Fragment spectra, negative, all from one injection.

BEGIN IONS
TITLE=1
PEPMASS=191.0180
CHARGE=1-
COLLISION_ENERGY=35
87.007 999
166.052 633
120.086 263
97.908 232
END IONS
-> Ion formula C6H7O7-; adduct and structure open. This scan alone may not settle the call. tR 24.5 min.

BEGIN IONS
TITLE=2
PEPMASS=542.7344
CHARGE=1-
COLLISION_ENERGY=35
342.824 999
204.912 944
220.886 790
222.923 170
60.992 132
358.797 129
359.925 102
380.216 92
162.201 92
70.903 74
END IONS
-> Likely inorganic or metal-containing ion. Estimated probability 0.80. tR 18.9 min.

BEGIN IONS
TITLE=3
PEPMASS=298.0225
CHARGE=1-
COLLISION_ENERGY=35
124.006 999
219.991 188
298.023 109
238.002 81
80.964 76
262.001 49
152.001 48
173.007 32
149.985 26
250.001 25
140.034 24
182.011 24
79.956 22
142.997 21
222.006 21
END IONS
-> Ion formula probably C8H12NO9S-. Much of the strong signal is not assigned to this ion. tR 9.0 min.

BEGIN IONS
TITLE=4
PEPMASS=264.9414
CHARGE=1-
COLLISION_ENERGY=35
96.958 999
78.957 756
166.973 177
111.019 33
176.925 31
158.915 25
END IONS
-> Likely inorganic or metal-containing ion. Estimated probability 0.80. tR 10.5 min.

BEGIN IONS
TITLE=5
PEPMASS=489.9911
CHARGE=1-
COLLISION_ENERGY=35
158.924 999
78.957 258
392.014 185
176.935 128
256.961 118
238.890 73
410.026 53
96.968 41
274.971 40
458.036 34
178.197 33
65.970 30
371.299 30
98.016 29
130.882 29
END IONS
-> Tentatively Deoxyadenosine triphosphate, Nc1ncnc2c1ncn2C1CC(O)C(COP(=O)(O)OP(=O)(O)OP(=O)(O)O)O1 (C10H16N5O12P3, [M-H]-). Much of the strong signal is not assigned to this ion. tR 9.0 min.

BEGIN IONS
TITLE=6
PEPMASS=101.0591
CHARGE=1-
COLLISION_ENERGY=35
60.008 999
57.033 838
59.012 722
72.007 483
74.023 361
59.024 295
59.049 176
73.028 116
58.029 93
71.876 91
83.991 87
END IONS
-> Losses from the precursor: C3H6 to 59.012. Small ions: 58.029 C2H4NO-. No confident formula. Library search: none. The spectrum may be mixed. tR 7.5 min.

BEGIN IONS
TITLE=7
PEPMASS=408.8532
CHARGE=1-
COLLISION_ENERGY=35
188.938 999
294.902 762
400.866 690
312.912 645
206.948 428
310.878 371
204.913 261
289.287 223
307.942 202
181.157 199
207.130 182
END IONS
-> Likely inorganic or metal-containing ion. Estimated probability 0.80. tR 18.3 min.

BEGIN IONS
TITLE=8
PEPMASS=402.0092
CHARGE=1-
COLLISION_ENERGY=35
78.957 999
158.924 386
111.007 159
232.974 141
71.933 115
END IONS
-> Likely Cytidine 5'-diphosphate, N=c1ccn(C2OC(COP(=O)(O)OP(=O)(O)O)C(O)C2O)c(O)n1 (C9H15N3O11P2, [M-H]-). Much of the strong signal is not assigned to this ion. tR 11.3 min.

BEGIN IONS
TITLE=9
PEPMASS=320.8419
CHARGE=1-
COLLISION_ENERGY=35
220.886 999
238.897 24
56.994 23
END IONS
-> Likely inorganic or metal-containing ion. Estimated probability 0.80. tR 18.7 min.

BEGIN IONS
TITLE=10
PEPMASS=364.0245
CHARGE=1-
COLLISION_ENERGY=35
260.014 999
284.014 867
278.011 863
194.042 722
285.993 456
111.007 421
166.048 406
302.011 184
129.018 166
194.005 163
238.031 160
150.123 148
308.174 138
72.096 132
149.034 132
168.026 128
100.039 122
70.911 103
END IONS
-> Tentative formulas, best first: C10H10N3O12- 0.09. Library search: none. tR 12.8 min.

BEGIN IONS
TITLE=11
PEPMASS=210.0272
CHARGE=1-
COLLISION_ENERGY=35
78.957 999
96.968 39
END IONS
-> Ion formula probably C4H9N3O5P-. This spectrum alone may not be enough to confirm it. Much of the strong signal is not assigned to this ion. tR 8.5 min.

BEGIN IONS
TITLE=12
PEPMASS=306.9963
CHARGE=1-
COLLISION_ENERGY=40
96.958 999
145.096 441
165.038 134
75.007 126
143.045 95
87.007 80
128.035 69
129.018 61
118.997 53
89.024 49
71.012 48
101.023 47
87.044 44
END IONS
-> Ion formula probably C6H11O12S-. Another ion of the same compound would help confirm this. Much of the strong signal is not assigned to this ion. tR 10.6 min.

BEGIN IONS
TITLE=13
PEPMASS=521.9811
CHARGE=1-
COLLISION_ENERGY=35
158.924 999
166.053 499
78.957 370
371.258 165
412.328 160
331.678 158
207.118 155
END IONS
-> Ion formula C10H15N5O14P3-; adduct and structure open. Much of the strong signal is not assigned to this ion. tR 13.6 min.

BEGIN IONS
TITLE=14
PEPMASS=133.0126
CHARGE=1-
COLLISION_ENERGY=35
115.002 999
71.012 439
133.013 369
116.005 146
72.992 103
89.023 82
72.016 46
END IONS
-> Losses from the precursor: H2O to 115.002, C2H4O2 to 72.992. No confident formula. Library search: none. tR 8.9 min.

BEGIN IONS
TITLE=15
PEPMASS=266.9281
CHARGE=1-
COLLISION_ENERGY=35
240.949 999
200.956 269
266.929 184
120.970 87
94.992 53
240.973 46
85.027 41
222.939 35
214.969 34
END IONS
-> Likely inorganic or metal-containing ion. Estimated probability 0.80. tR 17.8 min.

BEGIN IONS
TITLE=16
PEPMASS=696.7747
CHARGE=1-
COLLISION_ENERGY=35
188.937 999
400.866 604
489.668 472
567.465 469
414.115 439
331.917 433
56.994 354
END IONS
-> Likely inorganic or metal-containing ion. Estimated probability 0.65. tR 18.3 min.

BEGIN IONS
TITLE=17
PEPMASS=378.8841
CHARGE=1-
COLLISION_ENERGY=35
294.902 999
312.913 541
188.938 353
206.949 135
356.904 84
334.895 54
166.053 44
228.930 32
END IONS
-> Likely inorganic or metal-containing ion. Estimated probability 0.80. tR 18.2 min.

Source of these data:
Organism or sample type: Mus musculus
Instrument: Thermo Q Exactive Orbitrap
Sample: health: normal pregnancy (euglycemic); treatment: 13C-glucose infusion of dam for 3 hours; time: embryonic day 12; material: fetal brain; genotype: wild type dam; chromatography: HILIC; SeQuant ZIC-HILIC (150 x 2.1mm,5um)
Title: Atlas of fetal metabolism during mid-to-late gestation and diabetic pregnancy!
